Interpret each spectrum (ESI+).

{"title": "S1", "precursor_mz": 320.2067, "msms": [[67.055,82,"C5H7+"],[79.020,102],[79.054,70,"C6H7+"],[81.068,142],[95.084,62],[107.082,77],[109.100,999,"C8H13+"],[157.085,83],[207.138,299,"C13H19O2+"],[225.148,992,"C13H21O3+"]]}
Assignment: Tentative composition C15H30NO6+. It comes off at 5.6 min.
Possible structures for C15H26O6 [M+NH4]+ (probability): ascr#3, CC(CCCCC=CC(=O)O)OC1OC(C)C(O)CC1O (16%); other (84%)

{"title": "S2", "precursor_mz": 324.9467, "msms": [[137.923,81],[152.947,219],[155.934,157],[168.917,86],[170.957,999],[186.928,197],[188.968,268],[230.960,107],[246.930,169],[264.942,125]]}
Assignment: Reads as inorganic or metal-containing ion. It comes off at 5.6 min.

{"title": "S3", "precursor_mz": 267.1583, "msms": [[91.055,177,"C7H7+"],[93.069,158,"C7H9+"],[105.069,232,"C8H9+"],[107.085,216,"C8H11+"],[109.102,534,"C8H13+"],[133.103,123],[161.133,262,"C12H17+"],[207.137,292],[225.148,999,"C13H21O3+"],[226.151,112]]}
Assignment: Tentative composition C15H23O4+. It comes off at 5.5 min.

{"title": "S4", "precursor_mz": 398.1481, "msms": [[134.046,88],[165.022,37],[182.049,900],[183.052,37],[231.069,23],[248.097,42,"C11H14N5S+"],[266.107,999,"C11H16N5OS+"],[267.110,110],[268.103,24],[398.149,363,"precursor"]]}
Assignment: [M+H]+ of C16H23N5O5S; best candidate, uncertain: 2-Methylthioribosyl-trans-zeatin, CSc1nc(NCC=C(C)CO)c2ncn(C3OC(CO)C(O)C3O)c2n1. It comes off at 5.3 min.
Possible structures for C16H23N5O5S [M+H]+ (probability): 2-Methylthioribosyl-trans-zeatin, CSc1nc(NCC=C(C)CO)c2ncn(C3OC(CO)C(O)C3O)c2n1 (70%); other (30%)

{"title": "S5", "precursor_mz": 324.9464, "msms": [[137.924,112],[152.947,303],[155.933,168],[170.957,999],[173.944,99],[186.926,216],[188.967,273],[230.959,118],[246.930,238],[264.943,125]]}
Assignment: Reads as inorganic or metal-containing ion. It comes off at 6.1 min.

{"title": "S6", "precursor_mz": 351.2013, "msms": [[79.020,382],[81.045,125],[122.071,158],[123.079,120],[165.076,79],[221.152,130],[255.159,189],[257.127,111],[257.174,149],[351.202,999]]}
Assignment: By mass alone: 122.071 C6H8N3+, 81.045 C4H5N2+. No formula scored well. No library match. It comes off at 5.2 min.

{"title": "S7", "precursor_mz": 255.1584, "msms": [[91.054,397,"C7H7+"],[93.070,302,"C7H9+"],[95.085,184,"C7H11+"],[119.086,134,"C9H11+"],[121.101,911,"C9H13+"],[141.091,141,"C8H13O2+"],[171.102,136,"C9H15O3+"],[195.138,999,"C12H19O2+"],[213.148,690,"C12H21O3+"],[219.138,373,"C14H19O2+"]]}
Assignment: Likely formula C14H22O4 ([M+H]+, ion C14H23O4+). It comes off at 5.0 min.

{"title": "S8", "precursor_mz": 392.1554, "msms": [[137.096,27],[138.985,16],[183.101,999,"C10H15O3+"],[184.106,71],[187.004,14],[205.016,50],[209.201,81],[210.205,16],[301.108,164],[375.124,18]]}
Assignment: Tentative composition C16H26NO10+. It comes off at 5.9 min.

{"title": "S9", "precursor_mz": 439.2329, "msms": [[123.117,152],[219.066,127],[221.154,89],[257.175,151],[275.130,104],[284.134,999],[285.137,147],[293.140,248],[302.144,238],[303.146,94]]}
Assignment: By mass alone: 123.117 C9H15+. No formula scored well. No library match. It comes off at 5.6 min.

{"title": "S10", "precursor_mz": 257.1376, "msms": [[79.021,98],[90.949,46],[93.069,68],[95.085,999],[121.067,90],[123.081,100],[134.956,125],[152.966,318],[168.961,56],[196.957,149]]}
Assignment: Neutral losses: C6H10O5 to 95.085. By mass alone: 95.085 C7H11+. No formula scored well. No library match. It comes off at 6.2 min.

{"title": "S11", "precursor_mz": 209.2010, "msms": [[55.054,10,"C4H7+"],[83.086,10,"C6H11+"],[127.123,152,"C7H15N2+"],[209.201,999,"precursor"]]}
Assignment: Likely formula C13H24N2 ([M+H]+, ion C13H25N2+). It comes off at 6.0 min.

{"title": "S12", "precursor_mz": 255.1586, "msms": [[57.070,387,"C4H9+"],[81.070,130,"C6H9+"],[85.065,999,"C5H9O+"],[91.054,142,"C7H7+"],[93.070,213,"C7H9+"],[121.101,156,"C9H13+"],[152.967,144],[153.091,210,"C9H13O2+"],[171.101,383,"C9H15O3+"],[255.159,153,"precursor"]]}
Assignment: Tentative composition C14H23O4+. It comes off at 5.8 min.
Possible structures for C14H22O4 [M+H]+ (probability): 2,11-dimethyldodecane-4,6,7,9-tetrone, CC(C)CC(=O)CC(=O)C(=O)CC(=O)CC(C)C (13%); CC(C)CCC1OC(=O)C(C(=O)CC(C)C)=C1O (4%); other (83%)

{"title": "S13", "precursor_mz": 200.0699, "msms": [[89.038,123,"C7H5+"],[117.057,181,"C8H7N+•"],[127.055,131,"C10H7+"],[130.064,141,"C9H8N+"],[144.044,108,"C9H6NO+"],[154.064,999,"C11H8N+"],[155.063,225],[156.081,154,"C11H10N+"],[158.060,116,"C10H8NO+"],[200.070,580,"precursor"]]}
Assignment: Likely formula C12H9NO2 ([M+H]+, ion C12H10NO2+). It comes off at 6.3 min.
Possible structures for C12H9NO2 [M+H]+ (probability): 4-(1H-indol-5-yl)but-3-ynoic acid, O=C(O)CC#Cc1ccc2[nH]ccc2c1 (8%); 3-(1H-indol-3-yl)-2H-furan-5-one, O=C1C=C(c2c[nH]c3ccccc23)CO1 (3%); other (89%)

{"title": "S14", "precursor_mz": 265.0972, "msms": [[140.048,79],[167.060,53,"C11H7N2+ (*c1nccc2c1[nH]c1ccccc12)"],[205.077,121,"C14H9N2+"],[206.084,304,"C14H10N2+•"],[207.088,60],[218.083,31,"C15H10N2+•"],[219.093,56],[247.081,27],[265.097,999,"precursor"]]}
Assignment: [M+H]+ of C16H12N2O2, probably Perlolyrine, OCc1ccc(-c2nccc3c2[nH]c2ccccc23)o1. It comes off at 5.1 min.
Possible structures for C16H12N2O2 [M+H]+ (probability): Perlolyrine, OCc1ccc(-c2nccc3c2[nH]c2ccccc23)o1 (77%); [2-(9H-pyrido[3,4-b]indol-1-yl)furan-3-yl]methanol, OCc1ccoc1-c1nccc2c1[nH]c1ccccc12 (3%); other (20%)

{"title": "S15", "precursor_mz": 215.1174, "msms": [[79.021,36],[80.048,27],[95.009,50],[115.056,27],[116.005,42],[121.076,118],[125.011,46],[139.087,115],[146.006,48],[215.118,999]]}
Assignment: Tentative composition C13H15N2O+. It comes off at 5.6 min.

{"title": "S16", "precursor_mz": 211.1226, "msms": [[115.055,29,"C9H7+"],[138.130,21],[140.050,24,"C10H6N+"],[154.066,208,"C11H8N+"],[155.070,56],[181.076,225,"C12H9N2+"],[182.083,281,"C12H10N2+•"],[183.091,26,"C12H11N2+"],[183.151,15],[211.122,999,"precursor"]]}
Assignment: [M+H]+ of C14H14N2; best candidate, uncertain: 1-propyl-9H-pyrido[3,4-b]indole, CCCc1nccc2c1[nH]c1ccccc12. It comes off at 5.4 min.
Possible structures for C14H14N2 [M+H]+ (probability): 1-propyl-9H-pyrido[3,4-b]indole, CCCc1nccc2c1[nH]c1ccccc12 (67%); other (33%)

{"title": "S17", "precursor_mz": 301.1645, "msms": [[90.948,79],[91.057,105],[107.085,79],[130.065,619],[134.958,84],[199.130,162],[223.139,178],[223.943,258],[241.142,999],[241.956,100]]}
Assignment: Tentative composition C15H25O6+. This ion alone may not settle the call. Some main peaks are unassigned, so the spectrum may be mixed. It comes off at 5.8 min.

{"title": "S18", "precursor_mz": 239.1176, "msms": [[115.054,198,"C9H7+"],[143.073,326,"C10H9N+•"],[154.065,193,"C11H8N+"],[167.072,378,"C12H9N+•"],[168.080,318,"C12H10N+"],[169.076,999,"C11H9N2+"],[181.087,179],[182.097,230,"C13H12N+"],[212.106,417],[214.122,342]]}
Assignment: Likely formula C15H14N2O ([M+H]+, ion C15H15N2O+). It comes off at 5.5 min.
Possible structures for C15H14N2O [M+H]+ (probability): Semaxanib, Cc1cc(C)c(C=C2C(O)=Nc3ccccc32)[nH]1 (10%); 3,6,7,12-tetrahydro-2H-indolo[2,3-a]quinolizin-4-one, O=C1CCC=C2c3[nH]c4ccccc4c3CCN12 (8%); other (82%)

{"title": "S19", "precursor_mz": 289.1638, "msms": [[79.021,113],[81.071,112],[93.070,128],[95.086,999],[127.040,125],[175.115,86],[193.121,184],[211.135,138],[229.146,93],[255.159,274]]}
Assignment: By mass alone: 95.086 C7H11+, 93.070 C7H9+. Formula candidates: C14H25O6+ (score 0.36, explains 39%). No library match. It comes off at 5.7 min.

{"title": "S20", "precursor_mz": 223.1225, "msms": [[141.069,206,"C11H9+"],[167.073,715,"C12H9N+•"],[168.080,681,"C12H10N+"],[180.080,133,"C13H10N+"],[181.085,68],[182.096,84,"C13H12N+"],[183.103,999],[184.107,59],[196.112,429,"C14H14N+"],[223.122,210,"precursor"]]}
Assignment: Likely formula C15H14N2 ([M+H]+, ion C15H15N2+). It comes off at 5.4 min.

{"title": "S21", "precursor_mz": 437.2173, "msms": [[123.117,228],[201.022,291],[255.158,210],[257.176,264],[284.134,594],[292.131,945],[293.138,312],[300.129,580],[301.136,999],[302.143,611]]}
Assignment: By mass alone: 123.117 C9H15+. No formula scored well. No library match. It comes off at 5.1 min.

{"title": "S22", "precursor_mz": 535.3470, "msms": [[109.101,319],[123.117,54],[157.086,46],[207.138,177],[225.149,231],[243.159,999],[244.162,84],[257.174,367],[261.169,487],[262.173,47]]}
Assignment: By mass alone: 123.117 C9H15+, 109.101 C8H13+. No formula scored well. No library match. It comes off at 5.0 min.

{"title": "S23", "precursor_mz": 229.1431, "msms": [[67.054,81,"C5H7+"],[69.070,91,"C5H9+"],[91.054,95,"C7H7+"],[93.071,105],[95.085,999,"C7H11+"],[130.066,125],[182.097,91],[193.120,91],[211.133,107,"C12H19O3+"],[229.141,306,"precursor"]]}
Assignment: Likely formula C12H20O4 ([M+H]+, ion C12H21O4+). It comes off at 5.9 min.

{"title": "S24", "precursor_mz": 231.1122, "msms": [[86.060,168,"C4H8NO+ (*CNC(=O)CC)"],[91.055,48,"C7H7+"],[103.054,75,"C8H7+"],[114.054,250,"C5H8NO2+ (*C(=O)CNC(=O)CC)"],[118.065,701,"C8H8N+ (*c1c[nH]c2ccccc12)"],[119.068,56],[130.065,999,"C9H8N+ indolylmethyl (quinolinium)"],[157.076,409,"C10H9N2+"],[158.060,283,"C10H8NO+ (*CC(=O)c1c[nH]c2ccccc12)"],[175.087,550,"C10H11N2O+ (*NCC(=O)c1c[nH]c2ccccc12)"]]}
Assignment: [M+H]+ of C13H14N2O2, probably N-[2-(1H-indol-3-yl)-2-oxoethyl]propanamide, CCC(=O)NCC(=O)c1c[nH]c2ccccc12. Class: Indoles and derivatives. It comes off at 5.5 min.
Possible structures for C13H14N2O2 [M+H]+ (probability): N-[2-(1H-indol-3-yl)-2-oxoethyl]propanamide, CCC(=O)NCC(=O)c1c[nH]c2ccccc12 (74%); other (26%)

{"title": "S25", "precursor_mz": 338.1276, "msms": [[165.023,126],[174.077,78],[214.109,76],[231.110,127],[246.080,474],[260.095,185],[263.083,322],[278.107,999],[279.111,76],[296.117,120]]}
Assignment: Neutral losses: C2H2O to 296.117, C2H4O2 to 278.107. By mass alone: 174.077 C8H8N5+. Formula candidates: C14H20N5O3S+ (score 0.08, explains 81%). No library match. It comes off at 5.6 min.

{"title": "S26", "precursor_mz": 289.2002, "msms": [[81.070,422,"C6H9+"],[91.054,215,"C7H7+"],[93.070,189,"C7H9+"],[95.085,439,"C7H11+"],[137.133,547,"C10H17+"],[161.132,150,"C12H17+"],[171.103,174],[185.117,171,"C10H17O3+"],[197.117,252],[235.169,999,"C15H23O2+"]]}
Assignment: Likely formula C15H28O5 ([M+H]+, ion C15H29O5+). It comes off at 6.1 min.

{"title": "S27", "precursor_mz": 283.1532, "msms": [[91.054,233,"C7H7+"],[93.070,120,"C7H9+"],[107.085,243,"C8H11+"],[119.086,138,"C9H11+"],[181.121,266,"C11H17O2+"],[199.133,781,"C11H19O3+"],[205.121,347],[223.134,349,"C13H19O3+"],[241.143,999,"C13H21O4+"],[242.146,143]]}
Assignment: Tentative composition C15H23O5+. It comes off at 5.8 min.
Possible structures for C15H22O5 [M+H]+ (probability): artemisinin, CC1CCC2C(C)C(=O)OC3OC4(C)CCC1C32OO4 (19%); other (81%)

{"title": "S28", "precursor_mz": 556.3008, "msms": [[130.065,781,"C9H8N+"],[131.068,70],[132.081,35],[159.092,13],[170.060,62,"C11H8NO+"],[213.148,15],[255.159,184,"C14H23O4+"],[256.162,18],[284.139,999,"C16H18N3O2+"],[285.142,183]]}
Assignment: Tentative composition C30H42N3O7+. It comes off at 5.0 min.

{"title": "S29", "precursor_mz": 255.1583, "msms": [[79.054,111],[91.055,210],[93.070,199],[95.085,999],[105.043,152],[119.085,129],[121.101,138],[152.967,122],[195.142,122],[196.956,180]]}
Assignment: By mass alone: 121.101 C9H13+, 95.085 C7H11+, 93.070 C7H9+, 91.055 C7H7+, 79.054 C6H7+. Commonly read as 91.055 (benzyl or tropylium), though other structures fit. Formula candidates: C14H23O4+ (score 0.34, explains 55%). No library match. It comes off at 6.2 min.

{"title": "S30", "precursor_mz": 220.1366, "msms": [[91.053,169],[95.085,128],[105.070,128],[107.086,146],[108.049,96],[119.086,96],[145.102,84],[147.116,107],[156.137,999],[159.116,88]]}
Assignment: No formula scored well. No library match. It comes off at 5.3 min.

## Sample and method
Species: Streptomyces coelicolor
Mass spectrometer: ESI-qQTOF Impact II
Method: positive mode LC-MS/MS
Genotype: host without cluster
Strain: M1146
Extract: ethyl acetate crude extract
Medium: A1 medium
Dataset: Streptomyces sp. BRA-346 HeterologousExpression
Repository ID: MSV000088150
